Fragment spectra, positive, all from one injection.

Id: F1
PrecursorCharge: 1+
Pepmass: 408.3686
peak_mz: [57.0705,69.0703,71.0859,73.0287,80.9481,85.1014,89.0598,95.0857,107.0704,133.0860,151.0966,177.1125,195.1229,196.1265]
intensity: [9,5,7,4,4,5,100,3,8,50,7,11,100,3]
ion: ["C4H9+","C5H9+","C5H11+",null,null,"C6H13+",null,null,"C4H11O3+",null,"C6H15O4+",null,"C8H19O5+",null]
Call: Tentatively 2-[2-[2-(2-tetradecoxyethoxy)ethoxy]ethoxy]ethanol, CCCCCCCCCCCCCCOCCOCCOCCOCCO or a related isomer (C22H46O5, [M+NH4]+). It comes off at 5.4 min.
Ranked candidates for C22H46O5 [M+NH4]+: 0.63 2-[2-[2-(2-tetradecoxyethoxy)ethoxy]ethoxy]ethanol, CCCCCCCCCCCCCCOCCOCCOCCOCCO | 0.37 other

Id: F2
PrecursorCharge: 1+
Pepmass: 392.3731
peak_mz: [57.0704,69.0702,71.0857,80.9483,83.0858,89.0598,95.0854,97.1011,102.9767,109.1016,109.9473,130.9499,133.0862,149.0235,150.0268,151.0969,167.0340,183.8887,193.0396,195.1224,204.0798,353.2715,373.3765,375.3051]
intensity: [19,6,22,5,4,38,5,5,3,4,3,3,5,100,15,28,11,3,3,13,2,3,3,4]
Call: Ion C22H50NO4+, likely [M+NH4]+ of C22H46O4; structure open. It comes off at 5.4 min.

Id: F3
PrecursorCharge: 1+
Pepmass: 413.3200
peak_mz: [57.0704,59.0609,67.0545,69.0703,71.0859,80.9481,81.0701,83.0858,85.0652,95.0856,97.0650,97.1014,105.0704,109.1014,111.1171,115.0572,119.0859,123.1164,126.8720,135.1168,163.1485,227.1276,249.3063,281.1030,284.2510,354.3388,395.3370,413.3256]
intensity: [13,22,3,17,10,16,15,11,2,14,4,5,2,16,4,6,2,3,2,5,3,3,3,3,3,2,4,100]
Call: Fragments with one fitting formula: 163.1485 C12H19+, 135.1168 C10H15+, 123.1164 C9H15+, 119.0859 C9H11+, 111.1171 C8H15+, 109.1014 C8H13+, 105.0704 C8H9+, 97.1014 C7H13+, 95.0856 C7H11+, 83.0858 C6H11+, 81.0701 C6H9+, 71.0859 C5H11+, 69.0703 C5H9+, 67.0545 C5H7+, 59.0609 C2H7N2+, 57.0704 C4H9+. No confident formula. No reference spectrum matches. It comes off at 5.4 min.

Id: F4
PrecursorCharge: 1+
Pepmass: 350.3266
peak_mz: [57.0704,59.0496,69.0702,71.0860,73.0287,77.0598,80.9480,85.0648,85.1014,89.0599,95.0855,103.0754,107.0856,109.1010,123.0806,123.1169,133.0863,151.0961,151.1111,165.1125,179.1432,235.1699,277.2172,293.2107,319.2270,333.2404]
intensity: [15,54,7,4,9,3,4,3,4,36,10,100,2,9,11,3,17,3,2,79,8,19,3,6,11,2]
ion: ["C4H9+","C3H7O+","C5H9+",null,"C3H5O2+",null,null,null,null,null,"C7H11+","C5H11O2+",null,"C8H13+","C8H11O+",null,null,null,null,"C7H17O4+","C12H19O+",null,null,null,null,null]
Call: Tentatively 1-[2-[2-(2-methoxyethoxy)ethoxy]ethoxy]dodecane, CCCCCCCCCCCCOCCOCCOCCOC or a related isomer (C19H40O4, [M+NH4]+). It comes off at 5.4 min.
Ranked candidates for C19H40O4 [M+NH4]+: 0.61 1-[2-[2-(2-methoxyethoxy)ethoxy]ethoxy]dodecane, CCCCCCCCCCCCOCCOCCOCCOC | 0.39 other

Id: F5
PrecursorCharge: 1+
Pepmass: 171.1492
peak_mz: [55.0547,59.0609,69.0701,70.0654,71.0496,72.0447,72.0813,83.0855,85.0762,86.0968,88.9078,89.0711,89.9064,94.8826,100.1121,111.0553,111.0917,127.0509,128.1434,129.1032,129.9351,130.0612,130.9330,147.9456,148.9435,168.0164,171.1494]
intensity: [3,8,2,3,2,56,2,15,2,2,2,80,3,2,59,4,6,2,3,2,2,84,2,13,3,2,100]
ion: ["C4H7+","C2H7N2+",null,null,null,"C3H6NO+",null,"C6H11+",null,null,null,"C3H9N2O+",null,null,"C6H14N+",null,"C6H11N2+",null,null,null,null,null,null,null,null,null,"C9H19N2O+ precursor"]
Call: Ion C9H19N2O+, likely [M+H]+ of C9H18N2O; structure open. It comes off at 5.4 min.

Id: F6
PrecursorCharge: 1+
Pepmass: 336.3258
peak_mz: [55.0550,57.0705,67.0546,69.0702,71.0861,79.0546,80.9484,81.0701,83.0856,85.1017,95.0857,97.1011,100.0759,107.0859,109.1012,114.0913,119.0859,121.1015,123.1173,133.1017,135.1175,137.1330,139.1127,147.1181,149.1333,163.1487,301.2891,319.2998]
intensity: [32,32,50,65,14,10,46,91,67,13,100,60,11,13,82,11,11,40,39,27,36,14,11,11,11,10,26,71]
ion: ["C4H7+","C4H9+","C5H7+","C5H9+","C5H11+","C6H7+",null,"C6H9+","C6H11+","C6H13+","C7H11+","C7H13+","C5H10NO+","C8H11+","C8H13+","C6H12NO+","C9H11+","C9H13+","C9H15+","C10H13+","C10H15+","C10H17+","C9H15O+","C11H15+","C11H17+","C12H19+","C22H37+","C22H39O+"]
Call: A weak lead: FA 22:2 amide, C22H41NO, [M+H]+. It comes off at 5.5 min.

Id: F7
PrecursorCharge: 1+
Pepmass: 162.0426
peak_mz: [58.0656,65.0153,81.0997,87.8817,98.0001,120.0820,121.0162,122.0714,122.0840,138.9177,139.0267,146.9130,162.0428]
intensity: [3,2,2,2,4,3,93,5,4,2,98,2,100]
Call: Reads as calcium adduct ion (CaC2H10N4O2+). It comes off at 5.5 min.

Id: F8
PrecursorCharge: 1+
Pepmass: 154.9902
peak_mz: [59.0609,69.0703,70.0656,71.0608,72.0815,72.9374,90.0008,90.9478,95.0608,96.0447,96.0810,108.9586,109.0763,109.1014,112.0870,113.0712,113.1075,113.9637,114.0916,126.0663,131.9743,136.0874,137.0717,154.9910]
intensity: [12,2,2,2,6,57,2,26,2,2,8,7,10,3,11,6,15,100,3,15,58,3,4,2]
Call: Likely inorganic or metal-containing ion. It comes off at 5.5 min.

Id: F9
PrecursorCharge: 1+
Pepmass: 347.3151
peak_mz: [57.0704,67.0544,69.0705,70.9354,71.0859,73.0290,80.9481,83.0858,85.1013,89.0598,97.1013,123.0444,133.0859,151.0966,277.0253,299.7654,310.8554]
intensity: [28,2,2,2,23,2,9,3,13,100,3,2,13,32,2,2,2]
ion: ["C4H9+",null,null,null,"C5H11+",null,null,null,"C6H13+",null,null,null,null,"C6H15O4+",null,null,null]
Call: Likely 2-[2-(2-tetradecoxyethoxy)ethoxy]ethanol, CCCCCCCCCCCCCCOCCOCCOCCO or a close isomer (C20H42O4, [M+H]+). Class: Organooxygen compounds. It comes off at 5.5 min.
Ranked candidates for C20H42O4 [M+H]+: 0.71 2-[2-(2-tetradecoxyethoxy)ethoxy]ethanol, CCCCCCCCCCCCCCOCCOCCOCCO | 0.29 other

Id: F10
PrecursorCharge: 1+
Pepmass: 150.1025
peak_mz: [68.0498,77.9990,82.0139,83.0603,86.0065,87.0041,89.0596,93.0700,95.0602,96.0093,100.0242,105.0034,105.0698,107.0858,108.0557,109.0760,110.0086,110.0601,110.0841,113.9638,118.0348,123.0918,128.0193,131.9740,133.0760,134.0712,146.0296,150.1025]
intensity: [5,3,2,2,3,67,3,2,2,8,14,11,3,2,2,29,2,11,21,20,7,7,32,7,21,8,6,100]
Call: The ion is C8H12N3+. This scan alone may not settle the call. It comes off at 5.5 min.

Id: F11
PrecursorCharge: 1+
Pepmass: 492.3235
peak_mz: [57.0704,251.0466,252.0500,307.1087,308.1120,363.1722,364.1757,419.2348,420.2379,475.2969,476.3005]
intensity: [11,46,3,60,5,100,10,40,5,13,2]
ion: ["C4H9+","C12H12O4P+",null,"C16H20O4P+",null,"C20H28O4P+",null,"C24H36O4P+",null,"C28H44O4P+",null]
Call: [M+NH4]+ of C28H43O4P; best candidate, uncertain: bis(2,4-ditert-butylphenyl) hydrogen phosphate, CC(C)(C)c1ccc(OP(=O)(O)Oc2ccc(C(C)(C)C)cc2C(C)(C)C)c(C(C)(C)C)c1. Class: Organic phosphoric acids and derivatives. It comes off at 5.5 min.
Ranked candidates for C28H43O4P [M+NH4]+: 0.64 bis(2,4-ditert-butylphenyl) hydrogen phosphate, CC(C)(C)c1ccc(OP(=O)(O)Oc2ccc(C(C)(C)C)cc2C(C)(C)C)c(C(C)(C)C)c1 | 0.04 bis(2,6-ditert-butylphenyl) hydrogen phosphate, CC(C)(C)c1cccc(C(C)(C)C)c1OP(=O)(O)Oc1c(C(C)(C)C)cccc1C(C)(C)C | 0.03 bis(3,5-ditert-butylphenyl) hydrogen phosphate, CC(C)(C)c1cc(OP(=O)(O)Oc2cc(C(C)(C)C)cc(C(C)(C)C)c2)cc(C(C)(C)C)c1 | 0.29 other

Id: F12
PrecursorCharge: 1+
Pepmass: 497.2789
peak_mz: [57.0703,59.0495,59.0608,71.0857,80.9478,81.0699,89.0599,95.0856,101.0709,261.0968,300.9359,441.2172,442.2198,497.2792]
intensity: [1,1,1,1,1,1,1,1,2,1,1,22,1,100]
ion: [null,null,null,null,null,null,null,"C7H11+","C4H9N2O+",null,null,"C20H33N4O5S+",null,"C24H41N4O5S+ precursor"]
Call: Best ion formula, uncertain: C24H41N4O5S+. This scan alone may not settle the call. It comes off at 5.5 min.
Ranked candidates for C24H40N4O5S [M+H]+: 0.36 Cc1c(C)c(S(=O)(=O)NC(N)=NCCCC(N)C(=O)OC(C)(C)C)c(C)c2c1OC(C)(C)CC2 | 0.64 other

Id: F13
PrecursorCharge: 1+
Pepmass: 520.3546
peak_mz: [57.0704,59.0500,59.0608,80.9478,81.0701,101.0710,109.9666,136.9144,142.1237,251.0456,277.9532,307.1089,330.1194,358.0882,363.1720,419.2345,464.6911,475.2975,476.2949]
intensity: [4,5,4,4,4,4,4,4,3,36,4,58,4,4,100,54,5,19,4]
ion: ["C4H9+","C3H7O+",null,null,"C6H9+",null,null,null,null,"C12H12O4P+",null,"C16H20O4P+",null,null,"C20H28O4P+","C24H36O4P+",null,"C28H44O4P+","C27H43NO4P+"]
Call: [M+NH4]+ of C30H47O4P; best candidate, uncertain: bis(2,4-ditert-butylphenyl) ethyl phosphate, CCOP(=O)(Oc1ccc(C(C)(C)C)cc1C(C)(C)C)Oc1ccc(C(C)(C)C)cc1C(C)(C)C. It comes off at 5.5 min.
Ranked candidates for C30H47O4P [M+NH4]+: 0.63 bis(2,4-ditert-butylphenyl) ethyl phosphate, CCOP(=O)(Oc1ccc(C(C)(C)C)cc1C(C)(C)C)Oc1ccc(C(C)(C)C)cc1C(C)(C)C | 0.37 other

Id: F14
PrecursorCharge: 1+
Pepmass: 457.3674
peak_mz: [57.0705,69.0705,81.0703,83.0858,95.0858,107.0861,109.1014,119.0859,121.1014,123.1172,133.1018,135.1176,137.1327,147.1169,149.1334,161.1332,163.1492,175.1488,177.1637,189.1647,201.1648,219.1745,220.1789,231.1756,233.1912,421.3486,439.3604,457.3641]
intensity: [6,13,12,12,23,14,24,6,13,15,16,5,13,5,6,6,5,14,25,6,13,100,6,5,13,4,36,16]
ion: ["C4H9+","C5H9+","C6H9+","C6H11+","C7H11+","C8H11+","C8H13+","C9H11+","C9H13+","C9H15+","C10H13+","C10H15+","C10H17+","C11H15+","C11H17+","C12H17+","C12H19+","C13H19+","C13H21+","C14H21+","C15H21+","C15H23O+",null,"C16H23O+","C16H25O+","C30H45O+","C30H47O2+","C30H49O3+ precursor"]
Call: Ion C30H49O3+, likely [M+H]+ of C30H48O3; structure open. This scan alone may not settle the call. It comes off at 5.5 min.

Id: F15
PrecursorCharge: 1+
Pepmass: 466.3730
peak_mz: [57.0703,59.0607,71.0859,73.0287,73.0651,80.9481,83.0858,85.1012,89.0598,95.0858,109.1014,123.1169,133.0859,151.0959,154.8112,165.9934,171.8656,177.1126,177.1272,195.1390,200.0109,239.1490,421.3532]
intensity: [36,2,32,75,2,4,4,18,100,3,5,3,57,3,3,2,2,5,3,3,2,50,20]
ion: ["C4H9+",null,"C5H11+","C3H5O2+",null,null,null,"C6H13+",null,null,"C8H13+",null,null,null,null,null,null,null,null,null,null,"C10H23O6+","C23H49O6+"]
Call: Ion C24H52NO7+, likely [M+NH4]+ of C24H48O7; structure open. Class: Carboxylic acids and derivatives. This scan alone may not settle the call. It comes off at 5.5 min.
Ranked candidates for C24H48O7 [M+NH4]+: 0.45 CCCCCCCCCCCCCOCCOCCOCCOCCOCC(=O)OC | 0.14 CCCCCCCCCCCCCOCCOCCOCCOCCOCCC(=O)O | 0.41 other

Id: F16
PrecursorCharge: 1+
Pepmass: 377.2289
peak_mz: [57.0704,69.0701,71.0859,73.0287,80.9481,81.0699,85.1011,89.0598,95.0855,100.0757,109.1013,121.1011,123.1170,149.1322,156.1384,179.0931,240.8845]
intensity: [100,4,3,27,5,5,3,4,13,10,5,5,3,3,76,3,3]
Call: Formula candidates: C17H33N2O7+ (score 0.54, explains 90%). Assuming C17H33N2O7+: main product ions: 156.1384 C9H18NO+, 121.1011 C9H13+, 109.1013 C8H13+, 100.0757 C5H10NO+, 95.0855 C7H11+, 81.0699 C6H9+, 73.0287 C3H5O2+, 69.0701 C5H9+, 57.0704 C4H9+. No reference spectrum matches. It comes off at 5.5 min.

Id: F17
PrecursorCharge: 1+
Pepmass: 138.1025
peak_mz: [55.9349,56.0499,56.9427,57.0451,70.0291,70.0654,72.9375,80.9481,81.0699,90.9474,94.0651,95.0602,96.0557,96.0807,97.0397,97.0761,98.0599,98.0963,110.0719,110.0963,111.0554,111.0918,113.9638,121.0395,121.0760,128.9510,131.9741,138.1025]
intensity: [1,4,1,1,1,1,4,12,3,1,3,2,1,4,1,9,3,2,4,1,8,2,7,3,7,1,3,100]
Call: Best ion formula, uncertain: C7H12N3+. It comes off at 5.6 min.

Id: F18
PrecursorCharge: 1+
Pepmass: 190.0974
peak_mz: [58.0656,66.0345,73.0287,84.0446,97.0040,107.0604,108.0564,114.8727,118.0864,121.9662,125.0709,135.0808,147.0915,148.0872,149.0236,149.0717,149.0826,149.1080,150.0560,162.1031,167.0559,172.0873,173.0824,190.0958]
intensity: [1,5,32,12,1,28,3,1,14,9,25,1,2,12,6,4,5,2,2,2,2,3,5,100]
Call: Precursor loses C2H2O to 148.0872. Fragments with one fitting formula: 147.0915 C9H11N2+, 107.0604 C6H7N2+, 84.0446 C4H6NO+, 66.0345 C4H4N+. No confident formula. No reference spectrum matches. It comes off at 5.6 min.

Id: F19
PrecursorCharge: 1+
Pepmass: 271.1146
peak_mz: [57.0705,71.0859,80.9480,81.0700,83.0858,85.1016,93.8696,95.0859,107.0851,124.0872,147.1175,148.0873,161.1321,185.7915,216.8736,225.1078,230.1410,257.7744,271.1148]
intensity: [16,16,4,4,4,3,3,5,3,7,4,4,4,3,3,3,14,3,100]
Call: Likely inorganic or metal-containing ion. This scan alone may not settle the call. It comes off at 5.6 min.

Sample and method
Source given for the study: environmental samples
MS platform: Q Exactive
Preparation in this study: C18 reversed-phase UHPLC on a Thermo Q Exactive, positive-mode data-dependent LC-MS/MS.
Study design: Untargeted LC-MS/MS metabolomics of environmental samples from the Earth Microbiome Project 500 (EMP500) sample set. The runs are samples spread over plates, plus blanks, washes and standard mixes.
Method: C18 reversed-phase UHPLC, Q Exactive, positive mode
Study: EMP 500 Metabolomics
